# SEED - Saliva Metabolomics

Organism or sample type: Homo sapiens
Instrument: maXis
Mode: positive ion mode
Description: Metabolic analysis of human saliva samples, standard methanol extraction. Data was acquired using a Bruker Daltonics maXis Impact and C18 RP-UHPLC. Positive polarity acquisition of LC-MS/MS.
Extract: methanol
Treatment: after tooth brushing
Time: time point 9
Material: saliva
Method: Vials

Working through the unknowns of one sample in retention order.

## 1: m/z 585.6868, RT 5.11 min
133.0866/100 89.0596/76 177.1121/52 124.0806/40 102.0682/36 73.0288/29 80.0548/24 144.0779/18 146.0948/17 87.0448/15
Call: Small ions: 89.0596 C4H9O2+, 87.0448 C4H7O2+, 73.0288 C3H5O2+.

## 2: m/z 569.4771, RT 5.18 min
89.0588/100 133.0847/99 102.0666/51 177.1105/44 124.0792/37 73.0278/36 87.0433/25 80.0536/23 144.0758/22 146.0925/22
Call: Small ions: 144.0758 C5H10N3O2+, 89.0588 C4H9O2+, 87.0433 C4H7O2+, 73.0278 C3H5O2+.

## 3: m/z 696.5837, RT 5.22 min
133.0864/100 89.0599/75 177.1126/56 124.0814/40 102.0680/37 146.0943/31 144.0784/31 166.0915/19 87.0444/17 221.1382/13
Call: Best ion formula, uncertain: C41H78NO7+.
Peak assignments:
- 87.0444 C4H7O2+

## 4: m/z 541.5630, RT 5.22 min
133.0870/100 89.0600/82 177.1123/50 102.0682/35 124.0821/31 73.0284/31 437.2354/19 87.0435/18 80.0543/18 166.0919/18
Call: Small ions: 89.0600 C4H9O2+, 87.0435 C4H7O2+, 73.0284 C3H5O2+.

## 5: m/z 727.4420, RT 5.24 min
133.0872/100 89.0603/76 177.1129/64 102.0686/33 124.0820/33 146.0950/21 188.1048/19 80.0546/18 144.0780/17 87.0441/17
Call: Small ions: 89.0603 C4H9O2+, 87.0441 C4H7O2+.

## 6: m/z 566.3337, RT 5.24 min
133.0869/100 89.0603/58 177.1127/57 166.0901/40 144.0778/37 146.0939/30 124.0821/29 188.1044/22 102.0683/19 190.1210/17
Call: Small ions: 89.0603 C4H9O2+.

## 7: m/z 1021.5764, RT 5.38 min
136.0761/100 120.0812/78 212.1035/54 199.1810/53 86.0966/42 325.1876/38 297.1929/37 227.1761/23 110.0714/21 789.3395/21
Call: Small ions: 120.0812 C8H10N+, 86.0966 C5H12N+.

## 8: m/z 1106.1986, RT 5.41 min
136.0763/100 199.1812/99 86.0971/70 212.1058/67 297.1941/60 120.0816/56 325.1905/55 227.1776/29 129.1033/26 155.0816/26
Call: Small ions: 120.0816 C8H10N+, 86.0971 C5H12N+.

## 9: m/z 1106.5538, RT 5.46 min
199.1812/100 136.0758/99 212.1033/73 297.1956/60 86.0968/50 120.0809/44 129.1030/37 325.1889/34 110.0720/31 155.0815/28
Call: Small ions: 86.0968 C5H12N+.

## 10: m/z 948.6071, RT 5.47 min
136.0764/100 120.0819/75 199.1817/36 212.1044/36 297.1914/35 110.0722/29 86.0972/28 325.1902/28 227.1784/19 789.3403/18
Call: Small ions: 120.0819 C8H10N+, 86.0972 C5H12N+.

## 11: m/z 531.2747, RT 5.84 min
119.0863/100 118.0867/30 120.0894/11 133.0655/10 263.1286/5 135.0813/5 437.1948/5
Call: Small ions: 119.0863 C9H11+, 118.0867 C5H12NO2+.

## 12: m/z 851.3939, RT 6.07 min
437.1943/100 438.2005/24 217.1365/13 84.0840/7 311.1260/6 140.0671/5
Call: Best ion formula, uncertain: C48H60NaO12+. Confidence 0.74.

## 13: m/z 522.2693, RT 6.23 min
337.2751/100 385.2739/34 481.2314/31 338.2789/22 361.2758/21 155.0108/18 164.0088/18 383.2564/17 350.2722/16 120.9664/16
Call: Ranked ion formulas (unconfirmed): C25H41NNaO9+, score 0.09.

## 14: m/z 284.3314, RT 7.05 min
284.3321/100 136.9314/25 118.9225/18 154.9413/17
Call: Best ion formula, uncertain: C19H42N+.

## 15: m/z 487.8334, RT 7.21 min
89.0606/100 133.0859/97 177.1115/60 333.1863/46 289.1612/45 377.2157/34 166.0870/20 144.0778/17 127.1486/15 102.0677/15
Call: Small ions: 127.1486 C9H19+, 89.0606 C4H9O2+.
